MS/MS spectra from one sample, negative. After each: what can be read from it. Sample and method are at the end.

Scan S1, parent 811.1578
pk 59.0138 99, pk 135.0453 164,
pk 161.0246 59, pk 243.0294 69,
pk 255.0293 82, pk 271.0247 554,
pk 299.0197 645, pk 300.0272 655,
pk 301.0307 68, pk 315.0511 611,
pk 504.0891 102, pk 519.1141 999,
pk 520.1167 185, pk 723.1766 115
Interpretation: Likely formula C34H36O23 ([M-H]-, ion C34H35O23-). Collision energy 27.5.

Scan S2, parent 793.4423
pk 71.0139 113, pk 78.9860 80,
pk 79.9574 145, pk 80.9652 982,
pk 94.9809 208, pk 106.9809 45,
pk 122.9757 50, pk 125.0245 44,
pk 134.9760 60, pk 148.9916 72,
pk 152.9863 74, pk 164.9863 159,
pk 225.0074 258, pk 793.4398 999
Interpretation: A weak lead: SQDG 30:2;O2, C39H70O14S, [M-H]-. Confidence 0.57. Collision energy 27.5.
Assigned peaks: 793.4398: precursor; 225.0074: C6H9O7S-; 164.9863: C4H5O5S-; 152.9863: C3H5O5S-; 148.9916: C4H5O4S-; 134.9760: C3H3O4S-; 125.0245: C6H5O3-; 122.9757: C2H3O4S-; 106.9809: C2H3O3S-; 94.9809: CH3O3S-; 80.9652: HO3S-; 78.9860: CH3O2S-; 71.0139: C3H3O2-

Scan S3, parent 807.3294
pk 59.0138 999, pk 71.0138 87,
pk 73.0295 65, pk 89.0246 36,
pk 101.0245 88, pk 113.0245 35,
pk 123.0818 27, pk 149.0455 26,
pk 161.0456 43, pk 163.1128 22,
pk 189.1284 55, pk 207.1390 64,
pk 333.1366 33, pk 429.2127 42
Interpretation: Tentative composition C36H55O20-. Confidence 0.66. Collision energy 27.5.
Assigned peaks: 207.1390: C13H19O2-; 189.1284: C13H17O-; 161.0456: C6H9O5-; 101.0245: C4H5O3-; 73.0295: C3H5O2-; 71.0138: C3H3O2-; 59.0138: C2H3O2-

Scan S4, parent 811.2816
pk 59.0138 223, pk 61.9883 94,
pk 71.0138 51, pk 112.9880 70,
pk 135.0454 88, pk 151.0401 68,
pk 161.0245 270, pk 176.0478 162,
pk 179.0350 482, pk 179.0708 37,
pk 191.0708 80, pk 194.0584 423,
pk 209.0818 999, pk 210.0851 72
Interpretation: Fragments with one fitting formula: 151.0401 C8H7O3-, 71.0138 C3H3O2-, 59.0138 C2H3O2-. Formula: undetermined. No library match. Collision energy 27.5.

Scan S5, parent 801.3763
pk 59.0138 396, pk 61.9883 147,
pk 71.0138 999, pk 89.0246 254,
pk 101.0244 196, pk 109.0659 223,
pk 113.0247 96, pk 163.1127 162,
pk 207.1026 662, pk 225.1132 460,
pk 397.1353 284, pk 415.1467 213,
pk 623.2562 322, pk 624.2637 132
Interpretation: Fragments with one fitting formula: 113.0247 C5H5O3-, 109.0659 C7H9O-, 101.0244 C4H5O3-, 89.0246 C3H5O3-, 71.0138 C3H3O2-, 59.0138 C2H3O2-. Often a marker: 89.0246 (lactate); isomers are possible. Formula: undetermined. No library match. Collision energy 27.5.

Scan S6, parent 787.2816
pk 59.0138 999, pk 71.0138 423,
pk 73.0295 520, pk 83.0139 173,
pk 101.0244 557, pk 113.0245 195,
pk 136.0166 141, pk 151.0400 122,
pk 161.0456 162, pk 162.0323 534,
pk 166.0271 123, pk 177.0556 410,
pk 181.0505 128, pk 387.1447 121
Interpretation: Tentative composition C39H47O17-. Confidence 0.77. Collision energy 27.5.
Assigned peaks: 181.0505: C9H9O4-; 177.0556: C10H9O3-; 166.0271: C8H6O4-•; 162.0323: C9H6O3-•; 161.0456: C6H9O5-; 151.0400: C8H7O3-; 136.0166: C7H4O3-•; 113.0245: C5H5O3-; 101.0244: C4H5O3-; 83.0139: C4H3O2-; 73.0295: C3H5O2-; 71.0138: C3H3O2-; 59.0138: C2H3O2-

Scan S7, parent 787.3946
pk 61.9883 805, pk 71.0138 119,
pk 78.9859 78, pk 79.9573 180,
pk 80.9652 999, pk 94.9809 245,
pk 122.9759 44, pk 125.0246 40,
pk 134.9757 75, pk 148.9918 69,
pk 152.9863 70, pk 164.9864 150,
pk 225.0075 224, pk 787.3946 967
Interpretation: Tentative composition C39H63O14S-. Confidence 0.58. Collision energy 27.5.
Assigned peaks: 787.3946: precursor; 225.0075: C6H9O7S-; 164.9864: C4H5O5S-; 152.9863: C3H5O5S-; 148.9918: C4H5O4S-; 134.9757: C3H3O4S-; 125.0246: C6H5O3-; 122.9759: C2H3O4S-; 94.9809: CH3O3S-; 80.9652: HO3S-; 78.9859: CH3O2S-; 71.0138: C3H3O2-

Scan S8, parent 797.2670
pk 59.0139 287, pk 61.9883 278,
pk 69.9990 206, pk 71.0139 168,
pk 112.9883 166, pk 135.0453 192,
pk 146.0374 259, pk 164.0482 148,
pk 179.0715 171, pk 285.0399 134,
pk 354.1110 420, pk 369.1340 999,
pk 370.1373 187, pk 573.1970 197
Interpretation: Fragments with one fitting formula: 71.0139 C3H3O2-, 59.0139 C2H3O2-. Formula: undetermined. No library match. Collision energy 27.5.

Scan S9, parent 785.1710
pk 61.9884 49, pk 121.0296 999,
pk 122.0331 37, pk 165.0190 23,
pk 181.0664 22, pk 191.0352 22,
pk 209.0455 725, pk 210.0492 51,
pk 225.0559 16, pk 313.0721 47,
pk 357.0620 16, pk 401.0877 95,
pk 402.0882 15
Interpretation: [M-H]- of C40H34O17; best candidate, uncertain: O=C(O)c1ccc(C(=O)OCCOC(=O)c2ccc(C(=O)OCCOC(=O)c3ccc(C(=O)OCCOC(=O)c4ccc(C(=O)OCCO)cc4)cc3)cc2)cc1. Confidence 0.67. Collision energy 27.5.
Assigned peaks: 313.0721: C17H13O6-; 209.0455: C10H9O5-; 121.0296: C7H5O2-
Chance of each structure for C40H34O17 [M-H]-: O=C(O)c1ccc(C(=O)OCCOC(=O)c2ccc(C(=O)OCCOC(=O)c3ccc(C(=O)OCCOC(=O)c4ccc(C(=O)OCCO)cc4)cc3)cc2)cc1: 67%; none of these: 33%

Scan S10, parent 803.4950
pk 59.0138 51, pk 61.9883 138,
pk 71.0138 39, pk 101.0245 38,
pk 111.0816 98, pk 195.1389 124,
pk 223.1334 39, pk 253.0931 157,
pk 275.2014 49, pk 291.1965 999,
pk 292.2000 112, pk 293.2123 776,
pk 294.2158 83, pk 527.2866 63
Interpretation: Tentative composition C45H71O12-. Confidence 0.68. Collision energy 27.5.
Assigned peaks: 527.2866: C27H43O10-; 293.2123: C18H29O3-; 291.1965: C18H27O3-; 253.0931: C9H17O8-; 195.1389: C12H19O2-; 111.0816: C7H11O-; 59.0138: C2H3O2-

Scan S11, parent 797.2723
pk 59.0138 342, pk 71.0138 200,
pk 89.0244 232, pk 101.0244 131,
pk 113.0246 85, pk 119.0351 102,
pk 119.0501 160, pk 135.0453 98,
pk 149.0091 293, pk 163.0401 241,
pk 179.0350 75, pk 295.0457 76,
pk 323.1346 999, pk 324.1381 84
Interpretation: Fragments with one fitting formula: 119.0501 C8H7O-, 119.0351 C4H7O4-, 113.0246 C5H5O3-, 101.0244 C4H5O3-, 89.0244 C3H5O3-, 71.0138 C3H3O2-, 59.0138 C2H3O2-. Often a marker: 89.0244 (lactate); isomers are possible. Formula: undetermined. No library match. Collision energy 27.5.

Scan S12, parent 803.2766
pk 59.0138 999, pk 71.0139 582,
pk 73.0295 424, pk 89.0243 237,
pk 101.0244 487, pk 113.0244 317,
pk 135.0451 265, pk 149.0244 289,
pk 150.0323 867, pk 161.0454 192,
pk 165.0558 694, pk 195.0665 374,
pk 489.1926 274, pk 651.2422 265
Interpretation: Fragments with one fitting formula: 149.0244 C8H5O3-, 113.0244 C5H5O3-, 101.0244 C4H5O3-, 89.0243 C3H5O3-, 73.0295 C3H5O2-, 71.0139 C3H3O2-, 59.0138 C2H3O2-. Often a marker: 113.0244 (hexuronic acid or hexose fragment), 89.0243 (lactate); isomers are possible. Formula: undetermined. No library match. Collision energy 27.5.

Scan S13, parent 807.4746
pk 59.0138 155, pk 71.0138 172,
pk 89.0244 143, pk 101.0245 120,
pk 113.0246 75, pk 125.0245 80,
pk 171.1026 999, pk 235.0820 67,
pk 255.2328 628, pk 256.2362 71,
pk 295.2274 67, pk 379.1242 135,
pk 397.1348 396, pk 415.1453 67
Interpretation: Likely formula C40H72O16 ([M-H]-, ion C40H71O16-). Confidence 0.76. Collision energy 27.5.
Assigned peaks: 255.2328: C16H31O2-; 235.0820: C9H15O7-; 171.1026: C9H15O3-; 125.0245: C6H5O3-; 113.0246: C5H5O3-; 101.0245: C4H5O3-; 89.0244: C3H5O3-; 71.0138: C3H3O2-; 59.0138: C2H3O2-

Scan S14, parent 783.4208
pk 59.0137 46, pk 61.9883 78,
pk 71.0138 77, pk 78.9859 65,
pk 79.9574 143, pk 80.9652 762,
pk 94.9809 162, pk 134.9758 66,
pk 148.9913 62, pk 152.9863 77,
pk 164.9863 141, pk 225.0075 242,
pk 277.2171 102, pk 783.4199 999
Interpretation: Fragments with one fitting formula: 71.0138 C3H3O2-, 59.0137 C2H3O2-. Formula: undetermined. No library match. Collision energy 27.5.

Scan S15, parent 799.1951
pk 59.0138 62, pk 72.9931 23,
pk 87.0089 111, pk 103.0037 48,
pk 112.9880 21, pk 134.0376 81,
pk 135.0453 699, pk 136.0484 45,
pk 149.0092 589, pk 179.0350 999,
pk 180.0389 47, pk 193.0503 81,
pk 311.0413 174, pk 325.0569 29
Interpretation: Fragments with one fitting formula: 87.0089 C3H3O3-, 59.0138 C2H3O2-. Formula: undetermined. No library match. Collision energy 27.5.

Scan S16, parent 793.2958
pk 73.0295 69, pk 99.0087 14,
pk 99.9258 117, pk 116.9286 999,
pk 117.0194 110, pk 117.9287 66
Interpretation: Fragments with one fitting formula: 117.0194 C4H5O4-, 73.0295 C3H5O2-. Formula: undetermined. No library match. Collision energy 27.5.

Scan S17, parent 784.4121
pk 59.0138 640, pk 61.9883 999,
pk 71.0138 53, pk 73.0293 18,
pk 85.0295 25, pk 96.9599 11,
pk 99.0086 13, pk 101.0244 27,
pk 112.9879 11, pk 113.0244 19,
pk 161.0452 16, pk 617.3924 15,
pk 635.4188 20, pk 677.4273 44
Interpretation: Fragments with one fitting formula: 71.0138 C3H3O2-, 59.0138 C2H3O2-. Formula: undetermined. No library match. Collision energy 27.5.

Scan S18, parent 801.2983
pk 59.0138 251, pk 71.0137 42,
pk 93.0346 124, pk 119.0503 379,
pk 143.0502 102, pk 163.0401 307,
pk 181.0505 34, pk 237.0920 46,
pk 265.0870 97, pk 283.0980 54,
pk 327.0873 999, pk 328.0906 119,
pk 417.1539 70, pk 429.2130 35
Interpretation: Fragments with one fitting formula: 143.0502 C10H7O-, 119.0503 C8H7O-, 93.0346 C6H5O-, 59.0138 C2H3O2-. Formula: undetermined. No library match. Collision energy 27.5.

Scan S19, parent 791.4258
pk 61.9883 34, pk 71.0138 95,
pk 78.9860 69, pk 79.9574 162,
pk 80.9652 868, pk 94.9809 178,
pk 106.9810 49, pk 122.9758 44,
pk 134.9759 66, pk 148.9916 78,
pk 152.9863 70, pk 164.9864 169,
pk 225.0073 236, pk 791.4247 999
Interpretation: A weak lead: SQDG 30:3;O2, C39H68O14S, [M-H]-. Confidence 0.56. Collision energy 27.5.
Assigned peaks: 791.4247: precursor; 225.0073: C6H9O7S-; 164.9864: C4H5O5S-; 152.9863: C3H5O5S-; 148.9916: C4H5O4S-; 134.9759: C3H3O4S-; 122.9758: C2H3O4S-; 106.9810: C2H3O3S-; 94.9809: CH3O3S-; 80.9652: HO3S-; 78.9860: CH3O2S-; 71.0138: C3H3O2-

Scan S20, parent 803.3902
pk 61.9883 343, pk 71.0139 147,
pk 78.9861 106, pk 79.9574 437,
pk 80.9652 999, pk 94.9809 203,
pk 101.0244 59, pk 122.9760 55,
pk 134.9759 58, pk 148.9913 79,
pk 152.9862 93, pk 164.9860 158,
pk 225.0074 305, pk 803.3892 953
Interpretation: Fragments with one fitting formula: 101.0244 C4H5O3-, 71.0139 C3H3O2-. Formula: undetermined. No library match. Collision energy 27.5.

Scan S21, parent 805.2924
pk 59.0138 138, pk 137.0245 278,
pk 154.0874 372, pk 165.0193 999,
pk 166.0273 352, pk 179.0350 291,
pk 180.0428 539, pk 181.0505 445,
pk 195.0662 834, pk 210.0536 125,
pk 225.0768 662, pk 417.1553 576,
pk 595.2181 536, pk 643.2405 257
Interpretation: Tentatively COc1cc(C(O)C(CO)Oc2c(OC)cc(C3OCC4C(c5cc(OC)c(OC6OC(CO)C(O)C(O)C6O)c(OC)c5)OCC34)cc2OC)cc(OC)c1O or a related isomer (C39H50O18, [M-H]-). Confidence 0.52. Collision energy 27.5.
Assigned peaks: 643.2405: C33H39O13-; 225.0768: C11H13O5-; 210.0536: C10H10O5-•; 195.0662: C10H11O4-; 181.0505: C9H9O4-; 180.0428: C9H8O4-•; 179.0350: C9H7O4-; 166.0273: C8H6O4-•; 165.0193: C8H5O4-; 137.0245: C7H5O3-; 59.0138: C2H3O2-

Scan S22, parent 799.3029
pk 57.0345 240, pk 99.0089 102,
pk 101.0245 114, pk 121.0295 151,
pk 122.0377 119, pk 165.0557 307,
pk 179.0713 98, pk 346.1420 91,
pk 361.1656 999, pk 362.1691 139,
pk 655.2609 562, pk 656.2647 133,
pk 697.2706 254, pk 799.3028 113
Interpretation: Tentative composition C37H51O19-. Confidence 0.57. Collision energy 27.5.
Assigned peaks: 799.3028: precursor; 655.2609: C31H43O15-; 361.1656: C20H25O6-; 179.0713: C10H11O3-; 165.0557: C9H9O3-; 122.0377: C7H6O2-•; 121.0295: C7H5O2-; 101.0245: C4H5O3-; 99.0089: C4H3O3-; 57.0345: C3H5O-

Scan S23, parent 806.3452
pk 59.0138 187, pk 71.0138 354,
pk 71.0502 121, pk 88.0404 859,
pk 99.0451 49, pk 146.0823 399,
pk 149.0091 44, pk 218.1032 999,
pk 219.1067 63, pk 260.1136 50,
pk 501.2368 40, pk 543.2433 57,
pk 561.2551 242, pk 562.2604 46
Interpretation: Fragments with one fitting formula: 146.0823 C6H12NO3-, 88.0404 C3H6NO2-, 71.0502 C4H7O-, 71.0138 C3H3O2-, 59.0138 C2H3O2-. Formula: undetermined. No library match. Collision energy 27.5.

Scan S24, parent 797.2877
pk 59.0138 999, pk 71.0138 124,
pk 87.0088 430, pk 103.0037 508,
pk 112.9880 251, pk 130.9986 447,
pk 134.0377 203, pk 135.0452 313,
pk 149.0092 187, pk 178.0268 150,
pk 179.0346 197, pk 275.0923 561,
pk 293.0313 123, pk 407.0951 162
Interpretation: Tentative composition C37H49O19-. Confidence 0.51. Collision energy 27.5.
Assigned peaks: 293.0313: C13H9O8-; 275.0923: C15H15O5-; 179.0346: C9H7O4-; 178.0268: C9H6O4-•; 149.0092: C4H5O6-; 135.0452: C8H7O2-; 134.0377: C8H6O2-•; 130.9986: C4H3O5-; 112.9880: C4HO4-; 103.0037: C3H3O4-; 87.0088: C3H3O3-; 71.0138: C3H3O2-; 59.0138: C2H3O2-

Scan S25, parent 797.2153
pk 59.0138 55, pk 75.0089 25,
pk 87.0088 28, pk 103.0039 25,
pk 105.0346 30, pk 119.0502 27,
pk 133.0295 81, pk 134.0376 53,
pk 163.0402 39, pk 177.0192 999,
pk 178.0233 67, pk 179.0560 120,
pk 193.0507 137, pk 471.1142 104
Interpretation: Tentative composition C35H41O21-. Confidence 0.82. Collision energy 27.5.
Assigned peaks: 193.0507: C10H9O4-; 179.0560: C6H11O6-; 177.0192: C9H5O4-; 133.0295: C8H5O2-; 59.0138: C2H3O2-

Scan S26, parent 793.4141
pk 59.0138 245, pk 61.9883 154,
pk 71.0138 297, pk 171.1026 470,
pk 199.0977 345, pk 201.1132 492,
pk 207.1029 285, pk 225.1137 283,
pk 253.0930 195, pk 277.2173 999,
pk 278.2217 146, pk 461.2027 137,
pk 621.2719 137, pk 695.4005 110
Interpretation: Fragments with one fitting formula: 71.0138 C3H3O2-, 59.0138 C2H3O2-. Formula: undetermined. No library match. Collision energy 27.5.

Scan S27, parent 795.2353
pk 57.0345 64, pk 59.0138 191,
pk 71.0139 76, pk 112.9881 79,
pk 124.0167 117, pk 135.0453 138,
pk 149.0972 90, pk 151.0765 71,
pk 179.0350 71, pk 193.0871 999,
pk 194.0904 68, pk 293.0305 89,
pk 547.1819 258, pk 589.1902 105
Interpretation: Tentative composition C36H43O20-. Confidence 0.83. Collision energy 27.5.
Assigned peaks: 293.0305: C13H9O8-; 193.0871: C11H13O3-; 179.0350: C9H7O4-; 151.0765: C9H11O2-; 149.0972: C10H13O-; 135.0453: C8H7O2-; 124.0167: C6H4O3-•; 112.9881: C4HO4-; 71.0139: C3H3O2-; 59.0138: C2H3O2-; 57.0345: C3H5O-

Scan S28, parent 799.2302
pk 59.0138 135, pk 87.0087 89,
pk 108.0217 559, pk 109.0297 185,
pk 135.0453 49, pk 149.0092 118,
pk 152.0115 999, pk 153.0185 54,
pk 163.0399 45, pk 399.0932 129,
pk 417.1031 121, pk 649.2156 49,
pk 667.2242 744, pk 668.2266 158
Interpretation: Likely formula C35H44O21 ([M-H]-, ion C35H43O21-). Confidence 0.82. Collision energy 27.5.
Assigned peaks: 649.2156: C31H37O15-; 399.0932: C17H19O11-; 163.0399: C9H7O3-; 152.0115: C7H4O4-•; 149.0092: C4H5O6-; 135.0453: C8H7O2-; 109.0297: C6H5O2-; 108.0217: C6H4O2-•; 87.0087: C3H3O3-; 59.0138: C2H3O2-

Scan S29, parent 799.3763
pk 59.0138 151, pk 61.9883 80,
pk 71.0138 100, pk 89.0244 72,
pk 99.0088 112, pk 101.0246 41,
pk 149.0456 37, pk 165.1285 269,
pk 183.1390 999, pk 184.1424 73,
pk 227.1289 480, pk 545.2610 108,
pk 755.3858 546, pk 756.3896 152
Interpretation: Tentative composition C39H59O17-. Confidence 0.60. Collision energy 27.5.
Assigned peaks: 755.3858: C38H59O15- loss of CO2; 545.2610: C26H41O12-; 227.1289: C12H19O4-; 183.1390: C11H19O2-; 165.1285: C11H17O-; 101.0246: C4H5O3-; 99.0088: C4H3O3-; 89.0244: C3H5O3-; 71.0138: C3H3O2-; 59.0138: C2H3O2-
Chance of each structure for C38H58O15 [M+HCOO]-: COC1C(O)C(OC2CCC3(C)C(CCC4C3CCC3(C)C(C5=CC(=O)OC5)C(OC(C)=O)CC43O)C2)OC(C)C1OC1OC(CO)C(O)C(O)C1O: 19%; none of these: 81%

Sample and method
Study organism: Pterocarpus macrocarpus
Instrument: Q Exactive
Dataset: Reference metabolome of Pterocarpus macrocarpus, several tissues, redundant spectra removed
